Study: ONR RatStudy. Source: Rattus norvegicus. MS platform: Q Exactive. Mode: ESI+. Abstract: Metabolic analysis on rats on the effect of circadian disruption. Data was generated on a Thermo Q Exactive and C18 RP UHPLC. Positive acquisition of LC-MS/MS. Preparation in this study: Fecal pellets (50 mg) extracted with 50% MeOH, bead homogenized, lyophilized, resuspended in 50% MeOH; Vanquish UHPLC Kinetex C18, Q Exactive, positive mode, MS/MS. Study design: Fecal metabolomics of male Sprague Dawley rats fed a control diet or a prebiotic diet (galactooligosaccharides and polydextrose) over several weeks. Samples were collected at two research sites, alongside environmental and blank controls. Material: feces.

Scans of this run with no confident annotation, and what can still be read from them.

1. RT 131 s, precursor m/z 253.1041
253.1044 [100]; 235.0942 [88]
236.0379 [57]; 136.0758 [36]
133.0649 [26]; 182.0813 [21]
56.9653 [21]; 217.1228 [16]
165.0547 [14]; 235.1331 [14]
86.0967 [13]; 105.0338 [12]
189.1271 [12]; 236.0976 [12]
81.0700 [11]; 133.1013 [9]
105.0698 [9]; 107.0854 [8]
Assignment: Neutral losses: H2O to 235.0942. Low-mass fragments fit 107.0854 C8H11+, 81.0700 C6H9+. No confident formula. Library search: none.

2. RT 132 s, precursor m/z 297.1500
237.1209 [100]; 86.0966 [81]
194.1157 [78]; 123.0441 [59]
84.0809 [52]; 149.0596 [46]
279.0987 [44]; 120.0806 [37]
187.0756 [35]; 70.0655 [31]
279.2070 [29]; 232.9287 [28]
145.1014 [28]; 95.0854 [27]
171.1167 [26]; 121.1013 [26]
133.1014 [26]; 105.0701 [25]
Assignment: Low-mass fragments fit 171.1167 C13H15+, 145.1014 C11H13+, 133.1014 C10H13+, 105.0701 C8H9+, 95.0854 C7H11+, 86.0966 C5H12N+, 84.0809 C5H10N+, 70.0655 C4H8N+. No confident formula. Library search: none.

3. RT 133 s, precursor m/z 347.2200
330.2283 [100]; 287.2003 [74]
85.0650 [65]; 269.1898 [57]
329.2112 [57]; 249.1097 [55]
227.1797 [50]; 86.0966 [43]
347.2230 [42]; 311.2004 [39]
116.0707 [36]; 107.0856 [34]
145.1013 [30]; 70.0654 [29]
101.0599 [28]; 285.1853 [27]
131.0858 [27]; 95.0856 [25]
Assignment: Neutral losses: 2 H2O to 311.2004, C2H4O2 to 287.2003. Low-mass fragments fit 145.1013 C11H13+, 131.0858 C10H11+, 116.0707 C5H10NO2+, 107.0856 C8H11+, 95.0856 C7H11+, 86.0966 C5H12N+, 70.0654 C4H8N+. No confident formula. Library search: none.

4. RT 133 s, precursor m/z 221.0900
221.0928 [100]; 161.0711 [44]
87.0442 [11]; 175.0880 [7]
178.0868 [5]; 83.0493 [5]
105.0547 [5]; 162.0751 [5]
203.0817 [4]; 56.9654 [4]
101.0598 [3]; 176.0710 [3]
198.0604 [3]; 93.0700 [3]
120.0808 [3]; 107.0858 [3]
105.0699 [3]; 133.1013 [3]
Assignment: Low-mass fragments fit 120.0808 C8H10N+, 105.0547 C4H9O3+, 93.0700 C7H9+, 87.0442 C4H7O2+. No confident formula. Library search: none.

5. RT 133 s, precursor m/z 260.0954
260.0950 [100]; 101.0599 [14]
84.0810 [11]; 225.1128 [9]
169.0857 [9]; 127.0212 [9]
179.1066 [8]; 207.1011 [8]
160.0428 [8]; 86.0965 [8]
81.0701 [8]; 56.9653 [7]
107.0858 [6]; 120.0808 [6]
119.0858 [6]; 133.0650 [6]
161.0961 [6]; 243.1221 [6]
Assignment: Low-mass fragments fit 120.0808 C8H10N+, 119.0858 C9H11+, 107.0858 C8H11+, 86.0965 C5H12N+, 84.0810 C5H10N+, 81.0701 C6H9+. No confident formula. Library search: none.

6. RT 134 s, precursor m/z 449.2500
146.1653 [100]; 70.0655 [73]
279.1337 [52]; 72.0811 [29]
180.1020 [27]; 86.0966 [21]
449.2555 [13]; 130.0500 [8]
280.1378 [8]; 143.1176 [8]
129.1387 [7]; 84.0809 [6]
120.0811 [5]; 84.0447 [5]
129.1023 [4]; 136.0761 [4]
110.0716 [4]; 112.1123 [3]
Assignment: Low-mass fragments fit 146.1653 C7H20N3+, 130.0500 C5H8NO3+, 129.1387 C7H17N2+, 120.0811 C8H10N+, 86.0966 C5H12N+, 84.0809 C5H10N+, 72.0811 C4H10N+, 70.0655 C4H8N+. No confident formula. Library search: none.

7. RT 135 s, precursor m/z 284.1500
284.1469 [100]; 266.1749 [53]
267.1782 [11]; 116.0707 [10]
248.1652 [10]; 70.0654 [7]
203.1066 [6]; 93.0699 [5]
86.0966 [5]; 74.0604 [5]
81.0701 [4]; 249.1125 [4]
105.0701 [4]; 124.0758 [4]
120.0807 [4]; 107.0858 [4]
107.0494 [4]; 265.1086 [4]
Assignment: Low-mass fragments fit 120.0807 C8H10N+, 116.0707 C5H10NO2+, 105.0701 C8H9+, 93.0699 C7H9+, 86.0966 C5H12N+, 81.0701 C6H9+, 74.0604 C3H8NO+, 70.0654 C4H8N+. No confident formula. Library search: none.

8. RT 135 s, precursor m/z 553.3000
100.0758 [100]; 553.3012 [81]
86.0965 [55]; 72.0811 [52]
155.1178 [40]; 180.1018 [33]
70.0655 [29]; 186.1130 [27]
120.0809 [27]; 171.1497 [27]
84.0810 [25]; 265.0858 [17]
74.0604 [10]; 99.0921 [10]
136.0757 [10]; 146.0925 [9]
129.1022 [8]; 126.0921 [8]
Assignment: Low-mass fragments fit 171.1497 C9H19N2O+, 120.0809 C8H10N+, 99.0921 C5H11N2+, 86.0965 C5H12N+, 84.0810 C5H10N+, 74.0604 C3H8NO+, 72.0811 C4H10N+, 70.0655 C4H8N+. No confident formula. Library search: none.
